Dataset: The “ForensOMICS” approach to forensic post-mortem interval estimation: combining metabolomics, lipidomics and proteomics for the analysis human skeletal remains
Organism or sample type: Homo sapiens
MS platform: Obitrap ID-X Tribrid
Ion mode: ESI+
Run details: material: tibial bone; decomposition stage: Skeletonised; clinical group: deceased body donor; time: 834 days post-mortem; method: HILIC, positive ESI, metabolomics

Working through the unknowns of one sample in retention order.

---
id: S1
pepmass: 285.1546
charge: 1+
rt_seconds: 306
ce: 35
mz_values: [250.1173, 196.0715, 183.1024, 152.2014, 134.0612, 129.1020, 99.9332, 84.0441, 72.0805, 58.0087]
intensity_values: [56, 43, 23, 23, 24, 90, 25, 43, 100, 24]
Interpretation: Ion formula probably C12H21N4O4+. Estimated probability 0.52.
Peak formulas, by exact mass: 250.1173 = C12H16N3O3+ | 196.0715 = C8H10N3O3+ | 129.1020 = C6H13N2O+ | 84.0441 = C4H6NO+ | 72.0805 = C4H10N+

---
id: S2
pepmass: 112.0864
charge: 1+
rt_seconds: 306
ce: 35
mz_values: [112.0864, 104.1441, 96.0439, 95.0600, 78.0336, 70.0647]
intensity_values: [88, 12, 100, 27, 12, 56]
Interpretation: Ion C5H10N3+, likely [M+H]+ of C5H9N3; structure open.

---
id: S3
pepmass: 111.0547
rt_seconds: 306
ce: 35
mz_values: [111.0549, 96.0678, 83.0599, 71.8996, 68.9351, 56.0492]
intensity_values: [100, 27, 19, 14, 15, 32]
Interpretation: Ion formula probably C5H7N2O+.

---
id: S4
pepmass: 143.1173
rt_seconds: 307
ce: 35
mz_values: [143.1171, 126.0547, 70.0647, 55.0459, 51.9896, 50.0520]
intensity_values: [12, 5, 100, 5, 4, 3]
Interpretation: Ion C7H15N2O+, likely [M+H]+ of C7H14N2O; structure open. Estimated probability 0.75.
Chance of each structure for C7H14N2O [M+H]+: N,N-dimethylpyrrolidine-2-carboxamide, CN(C)C(=O)C1CCCN1, p=0.26 | not listed, p=0.74
Peak formulas, by exact mass: 143.1171 = C7H15N2O+ precursor | 70.0647 = C4H8N+

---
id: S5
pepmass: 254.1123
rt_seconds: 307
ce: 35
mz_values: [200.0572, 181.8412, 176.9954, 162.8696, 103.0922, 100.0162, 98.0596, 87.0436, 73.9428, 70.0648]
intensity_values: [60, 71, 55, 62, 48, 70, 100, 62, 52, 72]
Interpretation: Ion formula probably C11H16N3O4+. A better scan would help confirm this.

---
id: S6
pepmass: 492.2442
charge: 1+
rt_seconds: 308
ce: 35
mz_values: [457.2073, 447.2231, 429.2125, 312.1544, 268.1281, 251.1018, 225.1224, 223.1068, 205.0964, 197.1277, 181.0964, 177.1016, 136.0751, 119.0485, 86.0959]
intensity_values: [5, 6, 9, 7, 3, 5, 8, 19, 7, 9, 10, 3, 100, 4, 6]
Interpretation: Ion C23H34N5O7+, likely [M+H]+ of C23H33N5O7; structure open. Likely class: Polypeptides. Estimated probability 0.90.
Chance of each structure for C23H33N5O7 [M+H]+: CC(C)CC(NC(=O)C1CCC(=O)N1)C(=O)NC(CO)C(=O)NC(Cc1ccc(O)cc1)C(N)=O (in silico), p=0.14 | not listed, p=0.86
Peak formulas, by exact mass: 457.2073 = C23H29N4O6+ | 447.2231 = C22H31N4O6+ | 429.2125 = C22H29N4O5+ | 312.1544 = C14H22N3O5+ | 251.1018 = C12H15N2O4+ | 225.1224 = C11H17N2O3+ | 223.1068 = C11H15N2O3+ | 205.0964 = C11H13N2O2+ | 197.1277 = C10H17N2O2+ | 181.0964 = C9H13N2O2+ | 136.0751 = C8H10NO+ | 86.0959 = C5H12N+

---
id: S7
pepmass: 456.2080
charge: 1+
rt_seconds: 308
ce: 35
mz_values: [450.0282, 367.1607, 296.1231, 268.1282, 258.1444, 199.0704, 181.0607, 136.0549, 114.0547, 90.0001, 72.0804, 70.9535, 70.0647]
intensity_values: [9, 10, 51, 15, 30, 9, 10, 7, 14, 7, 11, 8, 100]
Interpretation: Likely metal adduct ion. Estimated probability 0.64.

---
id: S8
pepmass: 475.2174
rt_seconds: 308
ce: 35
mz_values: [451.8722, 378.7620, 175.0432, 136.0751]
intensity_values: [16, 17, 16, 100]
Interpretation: Ion formula probably C23H31N4O7+. A better scan would help confirm this. Estimated probability 0.77.
Peak formulas, by exact mass: 136.0751 = C8H10NO+

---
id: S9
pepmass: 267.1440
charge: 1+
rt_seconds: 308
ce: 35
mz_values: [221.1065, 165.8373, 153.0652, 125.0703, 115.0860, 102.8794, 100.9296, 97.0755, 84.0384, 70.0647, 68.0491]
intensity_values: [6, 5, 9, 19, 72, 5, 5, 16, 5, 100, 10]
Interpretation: Ion C12H19N4O3+, likely [M+H]+ of C12H18N4O3; structure open. Likely class: Carboxylic acids and derivatives. Estimated probability 0.89.
Peak formulas, by exact mass: 153.0652 = C7H9N2O2+ | 125.0703 = C6H9N2O+ | 115.0860 = C5H11N2O+ | 97.0755 = C5H9N2+ | 70.0647 = C4H8N+ | 68.0491 = C4H6N+

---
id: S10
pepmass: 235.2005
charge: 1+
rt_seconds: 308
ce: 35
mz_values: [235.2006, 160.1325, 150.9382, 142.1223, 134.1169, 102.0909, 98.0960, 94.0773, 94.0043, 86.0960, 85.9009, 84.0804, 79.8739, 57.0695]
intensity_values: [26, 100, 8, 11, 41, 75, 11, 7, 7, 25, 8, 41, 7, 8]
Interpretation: [M+H]+ of C11H26N2O3; best candidate, uncertain: 1-[2-[bis(2-hydroxypropyl)amino]ethylamino]propan-2-ol, CC(O)CNCCN(CC(C)O)CC(C)O. Estimated probability 0.60.
Chance of each structure for C11H26N2O3 [M+H]+: 1-[2-[bis(2-hydroxypropyl)amino]ethylamino]propan-2-ol, CC(O)CNCCN(CC(C)O)CC(C)O, p=0.60 | not listed, p=0.40
Peak formulas, by exact mass: 235.2006 = C11H27N2O3+ precursor | 160.1325 = C8H18NO2+ | 142.1223 = C8H16NO+ | 134.1169 = C6H16NO2+ | 102.0909 = C5H12NO+ | 98.0960 = C6H12N+ | 86.0960 = C5H12N+ | 84.0804 = C5H10N+ | 57.0695 = C4H9+

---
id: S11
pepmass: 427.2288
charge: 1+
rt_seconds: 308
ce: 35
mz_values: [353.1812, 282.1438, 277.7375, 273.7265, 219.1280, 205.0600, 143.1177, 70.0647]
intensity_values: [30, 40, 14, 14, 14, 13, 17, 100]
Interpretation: Ion C18H31N6O6+, likely [M+H]+ of C18H30N6O6; structure open. Estimated probability 0.73.
Chance of each structure for C18H30N6O6 [M+H]+: CC(NC(=O)C1CCCN1C(=O)C1CCCN1C(=O)C(N)CO)C(=O)NCC(N)=O (in silico), p=0.13 | not listed, p=0.87
Peak formulas, by exact mass: 282.1438 = C13H20N3O4+ | 205.0600 = C10H9N2O3+ | 143.1177 = C7H15N2O+ | 70.0647 = C4H8N+

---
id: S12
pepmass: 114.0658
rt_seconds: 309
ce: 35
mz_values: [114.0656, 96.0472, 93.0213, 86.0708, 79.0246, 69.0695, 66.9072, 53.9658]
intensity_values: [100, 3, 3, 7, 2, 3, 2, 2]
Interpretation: Ion C4H8N3O+, likely [M+H]+ of C4H7N3O; structure open.

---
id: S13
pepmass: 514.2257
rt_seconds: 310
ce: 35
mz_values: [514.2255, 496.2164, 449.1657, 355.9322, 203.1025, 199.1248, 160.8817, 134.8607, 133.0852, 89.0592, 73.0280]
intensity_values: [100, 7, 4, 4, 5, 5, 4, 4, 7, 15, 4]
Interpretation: Ion formula probably C23H33N5NaO7+. A better scan would help confirm this. Estimated probability 0.71.
Peak formulas, by exact mass: 514.2255 = C23H33N5NaO7+ precursor | 133.0852 = C6H13O3+ | 89.0592 = C4H9O2+ | 73.0280 = C3H5O2+

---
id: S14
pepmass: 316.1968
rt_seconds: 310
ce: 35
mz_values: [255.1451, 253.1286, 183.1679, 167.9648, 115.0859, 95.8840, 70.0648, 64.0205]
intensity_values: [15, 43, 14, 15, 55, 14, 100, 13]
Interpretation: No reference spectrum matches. No formula scored well.

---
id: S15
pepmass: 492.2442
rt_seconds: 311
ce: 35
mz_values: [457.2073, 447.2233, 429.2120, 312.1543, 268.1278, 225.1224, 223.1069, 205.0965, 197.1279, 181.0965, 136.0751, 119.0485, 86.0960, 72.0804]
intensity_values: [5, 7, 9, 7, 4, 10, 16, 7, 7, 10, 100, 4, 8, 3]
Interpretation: Ion C23H34N5O7+, likely [M+H]+ of C23H33N5O7; structure open. Likely class: Polypeptides. Estimated probability 0.90.
Chance of each structure for C23H33N5O7 [M+H]+: CC(C)CC(NC(=O)C1CCC(=O)N1)C(=O)NC(CO)C(=O)NC(Cc1ccc(O)cc1)C(N)=O (in silico), p=0.14 | not listed, p=0.86
Peak formulas, by exact mass: 457.2073 = C23H29N4O6+ | 429.2120 = C22H29N4O5+ | 312.1543 = C14H22N3O5+ | 268.1278 = C12H18N3O4+ | 225.1224 = C11H17N2O3+ | 223.1069 = C11H15N2O3+ | 205.0965 = C11H13N2O2+ | 197.1279 = C10H17N2O2+ | 181.0965 = C9H13N2O2+ | 136.0751 = C8H10NO+ | 119.0485 = C8H7O+ | 86.0960 = C5H12N+

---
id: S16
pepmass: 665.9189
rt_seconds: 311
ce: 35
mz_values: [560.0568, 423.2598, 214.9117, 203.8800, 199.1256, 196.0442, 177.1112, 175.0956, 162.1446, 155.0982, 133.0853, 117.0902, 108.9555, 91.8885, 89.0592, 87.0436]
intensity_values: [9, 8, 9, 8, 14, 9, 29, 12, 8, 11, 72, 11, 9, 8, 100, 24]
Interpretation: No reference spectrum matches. No formula scored well. The spectrum may be mixed.

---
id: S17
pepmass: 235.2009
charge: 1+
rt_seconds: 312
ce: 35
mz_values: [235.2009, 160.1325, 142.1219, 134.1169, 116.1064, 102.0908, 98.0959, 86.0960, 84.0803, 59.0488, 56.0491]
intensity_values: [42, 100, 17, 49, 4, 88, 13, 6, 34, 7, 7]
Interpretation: [M+H]+ of C11H26N2O3; best candidate, uncertain: 1-[2-[bis(2-hydroxypropyl)amino]ethylamino]propan-2-ol, CC(O)CNCCN(CC(C)O)CC(C)O. Estimated probability 0.60.
Chance of each structure for C11H26N2O3 [M+H]+: 1-[2-[bis(2-hydroxypropyl)amino]ethylamino]propan-2-ol, CC(O)CNCCN(CC(C)O)CC(C)O, p=0.60 | not listed, p=0.40
Peak formulas, by exact mass: 235.2009 = C11H27N2O3+ precursor | 160.1325 = C8H18NO2+ | 142.1219 = C8H16NO+ | 134.1169 = C6H16NO2+ | 102.0908 = C5H12NO+ | 98.0959 = C6H12N+ | 86.0960 = C5H12N+ | 84.0803 = C5H10N+ | 59.0488 = C3H7O+ | 56.0491 = C3H6N+

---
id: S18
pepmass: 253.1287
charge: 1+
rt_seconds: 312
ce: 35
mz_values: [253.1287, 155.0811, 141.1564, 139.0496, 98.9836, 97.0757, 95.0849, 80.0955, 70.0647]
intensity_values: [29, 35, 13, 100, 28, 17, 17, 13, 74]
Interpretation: Ion formula probably C11H17N4O3+. Likely class: Carboxylic acids and derivatives. Estimated probability 0.79.
Chance of each structure for C11H16N4O3 [M+H]+: Cc1cc(NC(=O)CNC(=O)C2CCCN2)no1, p=0.32 | not listed, p=0.68
Peak formulas, by exact mass: 253.1287 = C11H17N4O3+ precursor | 155.0811 = C7H11N2O2+ | 139.0496 = C6H7N2O2+ | 97.0757 = C5H9N2+ | 95.0849 = C7H11+ | 70.0647 = C4H8N+

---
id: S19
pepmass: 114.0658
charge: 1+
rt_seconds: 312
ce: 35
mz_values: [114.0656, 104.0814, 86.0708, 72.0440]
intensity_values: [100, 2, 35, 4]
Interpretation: Ion C4H8N3O+, likely [M+H]+ of C4H7N3O; structure open. Estimated probability 0.84.
Chance of each structure for C4H7N3O [M+H]+: Creatinine, CN1CC(=O)NC1=N, p=0.34 | not listed, p=0.66
Peak formulas, by exact mass: 114.0656 = C4H8N3O+ precursor | 86.0708 = C3H8N3+ | 72.0440 = C3H6NO+

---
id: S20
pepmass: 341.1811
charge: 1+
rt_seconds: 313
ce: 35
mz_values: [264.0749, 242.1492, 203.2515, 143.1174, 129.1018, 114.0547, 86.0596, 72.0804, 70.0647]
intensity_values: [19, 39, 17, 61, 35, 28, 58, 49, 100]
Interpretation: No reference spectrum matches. Candidate ion formulas, none certain: C15H25N4O5+ (86% of fragment height). If right, neutral C15H24N4O5, [M+H]+. If C15H25N4O5+: main product ions: 242.1492 C11H20N3O3+, 143.1174 C7H15N2O+, 129.1018 C6H13N2O+, 114.0547 C5H8NO2+, 86.0596 C4H8NO+, 72.0804 C4H10N+, 70.0647 C4H8N+.

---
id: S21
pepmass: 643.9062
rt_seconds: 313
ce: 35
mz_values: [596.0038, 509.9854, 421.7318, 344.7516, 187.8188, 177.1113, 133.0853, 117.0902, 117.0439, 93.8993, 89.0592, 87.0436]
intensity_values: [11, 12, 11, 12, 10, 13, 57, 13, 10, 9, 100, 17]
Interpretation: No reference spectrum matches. No formula scored well. The spectrum may be mixed.

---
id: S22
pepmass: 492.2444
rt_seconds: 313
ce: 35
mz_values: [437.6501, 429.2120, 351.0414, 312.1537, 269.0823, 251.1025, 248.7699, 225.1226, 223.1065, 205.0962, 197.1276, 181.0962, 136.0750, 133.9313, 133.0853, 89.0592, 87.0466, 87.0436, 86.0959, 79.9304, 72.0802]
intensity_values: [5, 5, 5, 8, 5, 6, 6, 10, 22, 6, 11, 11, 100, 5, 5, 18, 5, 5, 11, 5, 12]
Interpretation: Ion formula probably C23H34N5O7+. Estimated probability 0.63.
Peak formulas, by exact mass: 429.2120 = C22H29N4O5+ | 312.1537 = C14H22N3O5+ | 225.1226 = C11H17N2O3+ | 223.1065 = C11H15N2O3+ | 205.0962 = C11H13N2O2+ | 197.1276 = C10H17N2O2+ | 181.0962 = C9H13N2O2+ | 136.0750 = C8H10NO+ | 133.0853 = C6H13O3+ | 89.0592 = C4H9O2+ | 87.0436 = C4H7O2+ | 86.0959 = C5H12N+ | 72.0802 = C4H10N+
